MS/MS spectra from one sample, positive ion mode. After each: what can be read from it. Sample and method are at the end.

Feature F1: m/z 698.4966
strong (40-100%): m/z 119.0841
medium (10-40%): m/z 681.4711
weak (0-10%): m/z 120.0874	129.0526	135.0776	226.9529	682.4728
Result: C42H68NO7+; most likely C42H64O7 as [M+NH4]+. No structure assigned. Confidence 0.71. RT = 13.7 min.
Possible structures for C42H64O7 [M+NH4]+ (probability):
  CCCCCCCCCCCCCCCCCC(=O)OCC(O)C1OC(c2ccc(C)c(C)c2)OC2COC(c3ccc(C)c(C)c3)OC21: 0.33
  none of these: 0.67
Fragment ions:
  681.4711 C42H65O7+ loss of NH3
  129.0526 C6H9O3+
  119.0841 C9H11+

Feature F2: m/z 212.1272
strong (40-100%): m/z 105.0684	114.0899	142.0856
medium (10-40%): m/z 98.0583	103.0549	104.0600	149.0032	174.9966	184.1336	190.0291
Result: Ion formula probably C11H18NO3+. Confidence 0.88. RT = 8.6 min.
Fragment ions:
  142.0856 C7H12NO2+ loss of C4H6O
  114.0899 C6H12NO+ loss of C5H6O2
  105.0684 C8H9+
  103.0549 C8H7+
  98.0583 C5H8NO+

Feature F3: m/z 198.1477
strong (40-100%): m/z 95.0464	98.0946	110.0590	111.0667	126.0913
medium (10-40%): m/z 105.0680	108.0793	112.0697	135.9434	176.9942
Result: Ion formula probably C11H20NO2+. Confidence 0.83. RT = 9.2 min.
Fragment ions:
  126.0913 C7H12NO+ loss of C4H8O
  110.0590 C6H8NO+ loss of C5H12O
  108.0793 C7H10N+ loss of C4H10O2
  105.0680 C8H9+ loss of C3H11NO2
  98.0946 C6H12N+
  95.0464 C6H7O+

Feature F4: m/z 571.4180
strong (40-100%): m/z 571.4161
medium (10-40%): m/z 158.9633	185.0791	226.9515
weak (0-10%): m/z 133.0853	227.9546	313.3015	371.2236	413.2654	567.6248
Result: Ion formula probably C30H60NaO8+. This scan alone may not settle the call. RT = 14.2 min

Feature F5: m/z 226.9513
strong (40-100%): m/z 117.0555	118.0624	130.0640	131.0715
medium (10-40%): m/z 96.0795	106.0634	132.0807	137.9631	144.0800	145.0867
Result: Formula: undetermined. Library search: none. RT = 14.7 min

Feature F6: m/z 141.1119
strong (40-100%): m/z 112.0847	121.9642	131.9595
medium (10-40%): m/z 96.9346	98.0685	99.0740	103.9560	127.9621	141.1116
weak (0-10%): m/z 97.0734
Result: Tentatively Methenamine, C1N2CN3CN1CN(C2)C3 or a related isomer (C6H12N4, [M+H]+). Some main peaks are unassigned, so the spectrum may be mixed. RT = 14.6 min

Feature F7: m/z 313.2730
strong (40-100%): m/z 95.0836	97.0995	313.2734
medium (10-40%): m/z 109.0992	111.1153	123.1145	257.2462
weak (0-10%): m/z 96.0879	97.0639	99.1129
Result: Probably MG 16:0, C19H38O4, as [M+H-H2O]+. Confidence 0.71. RT = 12.4 min.
Fragment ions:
  313.2734 C19H37O3+ precursor
  257.2462 C16H33O2+ loss of C3H4O
  123.1145 C9H15+
  111.1153 C8H15+
  109.0992 C8H13+
  97.0995 C7H13+
  97.0639 C6H9O+
  95.0836 C7H11+

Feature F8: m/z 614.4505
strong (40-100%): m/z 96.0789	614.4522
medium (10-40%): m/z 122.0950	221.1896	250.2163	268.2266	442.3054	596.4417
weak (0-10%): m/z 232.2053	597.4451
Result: Neutral losses: H2O to 596.4417. Ranked ion formulas (unconfirmed): C34H65NO6P+ (94% of fragment height); C36H60N3O5+ (94% of fragment height). The first would be C34H64NO6P as [M+H]+. If C34H65NO6P+: fragment formulas: 596.4417 C34H63NO5P+, 442.3054 C24H45NO4P+, 268.2266 C16H30NO2+, 250.2163 C16H28NO+, 232.2053 C16H26N+, 221.1896 C15H25O+, 122.0950 C8H12N+, 96.0789 C6H10N+. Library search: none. RT = 9.5 min

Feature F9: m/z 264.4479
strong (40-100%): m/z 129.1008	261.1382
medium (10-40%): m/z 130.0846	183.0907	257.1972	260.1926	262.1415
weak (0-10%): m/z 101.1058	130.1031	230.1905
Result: Formula: undetermined. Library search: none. RT = 3.5 min

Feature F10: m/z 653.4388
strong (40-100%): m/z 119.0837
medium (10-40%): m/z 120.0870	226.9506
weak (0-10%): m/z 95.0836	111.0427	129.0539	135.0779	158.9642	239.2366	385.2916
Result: Ion formula probably C40H61O7+. Another ion of the same compound would help confirm this. Confidence 0.66. RT = 15.0 min.
Fragment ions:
  385.2916 C22H41O5+
  239.2366 C16H31O+
  135.0779 C9H11O+
  129.0539 C6H9O3+
  119.0837 C9H11+
  111.0427 C6H7O2+
  95.0836 C7H11+

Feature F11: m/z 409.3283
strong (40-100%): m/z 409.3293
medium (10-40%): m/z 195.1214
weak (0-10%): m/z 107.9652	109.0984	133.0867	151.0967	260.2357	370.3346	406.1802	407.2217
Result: Ion formula probably C23H46NaO4+. Another ion of the same compound would help confirm this. RT = 14.5 min

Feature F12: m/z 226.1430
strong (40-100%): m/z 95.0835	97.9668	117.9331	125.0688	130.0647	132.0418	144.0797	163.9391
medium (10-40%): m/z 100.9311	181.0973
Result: Ion formula probably C12H20NO3+. Some main peaks are unassigned, so the spectrum may be mixed. RT = 1.7 min

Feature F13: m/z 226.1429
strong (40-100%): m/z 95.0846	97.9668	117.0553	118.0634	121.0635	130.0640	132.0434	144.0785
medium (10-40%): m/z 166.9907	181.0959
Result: Ion formula probably C12H20NO3+. Some main peaks are unassigned, so the spectrum may be mixed. RT = 1.6 min

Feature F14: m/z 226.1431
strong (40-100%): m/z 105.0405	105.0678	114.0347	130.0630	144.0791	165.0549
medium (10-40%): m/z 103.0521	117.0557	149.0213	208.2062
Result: Ion formula probably C12H20NO3+. Some main peaks are unassigned, so the spectrum may be mixed. RT = 8.2 min

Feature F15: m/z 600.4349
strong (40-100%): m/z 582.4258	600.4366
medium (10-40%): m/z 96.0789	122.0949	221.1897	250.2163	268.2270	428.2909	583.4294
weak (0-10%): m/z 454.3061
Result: Neutral losses: H2O to 582.4258. Ranked ion formulas (unconfirmed): C35H58N3O5+ (97% of fragment height). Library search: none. RT = 9.7 min

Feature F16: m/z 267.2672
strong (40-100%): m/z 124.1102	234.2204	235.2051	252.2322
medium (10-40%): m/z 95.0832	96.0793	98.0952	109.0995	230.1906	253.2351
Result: Ion formula probably C18H35O+. This scan alone may not settle the call. Some main peaks are unassigned, so the spectrum may be mixed. RT = 13.5 min

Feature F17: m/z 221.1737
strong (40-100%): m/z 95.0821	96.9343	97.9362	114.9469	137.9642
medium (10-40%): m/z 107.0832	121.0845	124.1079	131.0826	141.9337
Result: By mass alone: 121.0845 C5H13O3+. Formula: undetermined. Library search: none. RT = 12.9 min

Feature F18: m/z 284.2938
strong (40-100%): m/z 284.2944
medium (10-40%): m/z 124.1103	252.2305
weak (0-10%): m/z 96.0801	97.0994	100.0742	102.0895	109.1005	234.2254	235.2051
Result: Ion formula C18H38NO+; adduct and structure open. This scan alone may not settle the call. RT = 13.3 min

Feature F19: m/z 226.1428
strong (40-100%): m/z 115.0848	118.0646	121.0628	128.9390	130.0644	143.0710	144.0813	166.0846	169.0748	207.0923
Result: Ion formula probably C12H20NO3+. RT = 8.0 min

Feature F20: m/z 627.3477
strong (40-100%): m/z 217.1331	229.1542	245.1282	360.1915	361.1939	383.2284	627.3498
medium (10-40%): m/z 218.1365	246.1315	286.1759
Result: Tentatively Isoleucine, L-prolyl-phenylalanyl-prolylglycyl-prolyl-, CCC(C)C(NC(=O)C1CCCN1C(=O)CNC(=O)C1CCCN1C(=O)C(Cc1ccccc1)NC(=O)C1CCCN1)C(=O)O or a related isomer (C32H46N6O7, [M+H]+). Confidence 0.52. RT = 5.3 min.
Possible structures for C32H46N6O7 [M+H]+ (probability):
  Isoleucine, L-prolyl-phenylalanyl-prolylglycyl-prolyl-, CCC(C)C(NC(=O)C1CCCN1C(=O)CNC(=O)C1CCCN1C(=O)C(Cc1ccccc1)NC(=O)C1CCCN1)C(=O)O: 0.35
  none of these: 0.65
Fragment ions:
  627.3498 C32H47N6O7+ precursor
  217.1331 C13H17N2O+

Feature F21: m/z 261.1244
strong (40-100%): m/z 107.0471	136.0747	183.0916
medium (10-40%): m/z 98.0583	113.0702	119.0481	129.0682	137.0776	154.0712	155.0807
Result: Tentatively cyclo(tyrosyl-prolyl), O=C1NC(Cc2ccc(O)cc2)C(=O)N2CCCC12 or a related isomer (C14H16N2O3, [M+H]+). Class: Carboxylic acids and derivatives. Confidence 0.58. RT = 1.6 min.
Possible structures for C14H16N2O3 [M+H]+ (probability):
  cyclo(tyrosyl-prolyl), O=C1NC(Cc2ccc(O)cc2)C(=O)N2CCCC12: 0.58
  none of these: 0.42
Fragment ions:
  183.0916 C12H11N2+ loss of C2H6O3
  155.0807 C7H11N2O2+
  136.0747 C8H10NO+
  129.0682 C10H9+
  119.0481 C8H7O+
  113.0702 C5H9N2O+
  107.0471 C7H7O+
  98.0583 C5H8NO+

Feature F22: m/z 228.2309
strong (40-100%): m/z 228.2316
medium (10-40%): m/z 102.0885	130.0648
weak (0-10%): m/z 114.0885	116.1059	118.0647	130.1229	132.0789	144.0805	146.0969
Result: Ion formula probably C14H30NO+. This scan alone may not settle the call. RT = 10.9 min

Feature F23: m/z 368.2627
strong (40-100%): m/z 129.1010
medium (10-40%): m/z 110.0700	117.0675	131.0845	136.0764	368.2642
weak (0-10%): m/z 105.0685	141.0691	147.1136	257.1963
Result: By mass alone: 141.0691 C11H9+. Formula: undetermined. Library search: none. RT = 3.7 min

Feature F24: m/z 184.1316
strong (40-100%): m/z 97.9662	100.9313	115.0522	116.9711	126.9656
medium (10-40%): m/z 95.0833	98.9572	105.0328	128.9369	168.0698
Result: Ion formula probably C10H18NO2+. This scan alone may not settle the call. Some main peaks are unassigned, so the spectrum may be mixed. RT = 8.4 min

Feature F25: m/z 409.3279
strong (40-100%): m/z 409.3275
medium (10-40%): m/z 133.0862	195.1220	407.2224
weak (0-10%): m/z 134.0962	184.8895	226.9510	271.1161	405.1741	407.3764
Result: Ion formula probably C23H46NaO4+. Another ion of the same compound would help confirm this. RT = 14.5 min

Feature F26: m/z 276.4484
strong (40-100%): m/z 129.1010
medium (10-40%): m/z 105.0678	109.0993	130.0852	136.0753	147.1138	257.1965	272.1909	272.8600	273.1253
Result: Formula: undetermined. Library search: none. RT = 3.7 min

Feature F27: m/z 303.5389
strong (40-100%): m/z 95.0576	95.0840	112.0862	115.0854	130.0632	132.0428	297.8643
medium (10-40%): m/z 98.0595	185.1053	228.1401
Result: Formula: undetermined. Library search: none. RT = 2.2 min

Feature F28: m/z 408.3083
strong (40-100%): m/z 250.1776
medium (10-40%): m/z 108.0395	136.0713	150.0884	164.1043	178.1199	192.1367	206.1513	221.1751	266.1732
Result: Ranked ion formulas (unconfirmed): C24H42NO4+ (92% of fragment height). If C24H42NO4+: fragments: 266.1732 C15H24NO3+, 250.1776 C15H24NO2+, 206.1513 C13H20NO+, 192.1367 C12H18NO+, 178.1199 C11H16NO+, 164.1043 C10H14NO+, 150.0884 C9H12NO+. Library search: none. RT = 12.9 min

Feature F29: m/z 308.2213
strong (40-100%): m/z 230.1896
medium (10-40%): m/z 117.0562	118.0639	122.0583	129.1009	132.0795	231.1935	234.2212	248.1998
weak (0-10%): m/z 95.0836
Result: C18H30NO3+; most likely C18H29NO3 as [M+H]+. No structure assigned. Confidence 0.85. RT = 7.4 min.
Fragment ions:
  248.1998 C16H26NO+ loss of C2H4O2
  234.2212 C16H28N+ loss of C2H2O3
  230.1896 C16H24N+ loss of C2H6O3
  132.0795 C9H10N+
  122.0583 C7H8NO+
  118.0639 C8H8N+
  95.0836 C7H11+

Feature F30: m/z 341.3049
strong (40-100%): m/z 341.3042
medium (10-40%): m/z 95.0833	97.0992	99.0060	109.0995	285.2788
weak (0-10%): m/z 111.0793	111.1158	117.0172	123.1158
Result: Probably MG 18:0, C21H42O4, as [M+H-H2O]+. Confidence 0.75. RT = 13.6 min.
Fragment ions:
  341.3042 C21H41O3+ precursor
  285.2788 C18H37O2+ loss of C3H4O
  123.1158 C9H15+
  111.1158 C8H15+
  111.0793 C7H11O+
  109.0995 C8H13+
  97.0992 C7H13+
  95.0833 C7H11+

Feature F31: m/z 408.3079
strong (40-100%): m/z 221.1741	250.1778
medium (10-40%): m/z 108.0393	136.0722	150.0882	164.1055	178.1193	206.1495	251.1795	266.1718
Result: Ranked ion formulas (unconfirmed): C24H42NO4+ (91% of fragment height). If C24H42NO4+: peaks explained: 266.1718 C15H24NO3+, 250.1778 C15H24NO2+, 221.1741 C11H25O4+, 178.1193 C11H16NO+, 164.1055 C10H14NO+, 150.0882 C9H12NO+. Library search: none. RT = 12.8 min

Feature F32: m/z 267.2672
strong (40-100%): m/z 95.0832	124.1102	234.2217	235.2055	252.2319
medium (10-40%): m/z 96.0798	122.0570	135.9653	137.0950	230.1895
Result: Formula: undetermined. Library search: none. RT = 13.6 min

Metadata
Species: Xenorhabdus
Mass spectrometer: impact
Preparation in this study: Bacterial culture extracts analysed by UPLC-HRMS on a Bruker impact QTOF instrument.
Study: Xenorhabdus Photorhabdus GoetheUni
Accession: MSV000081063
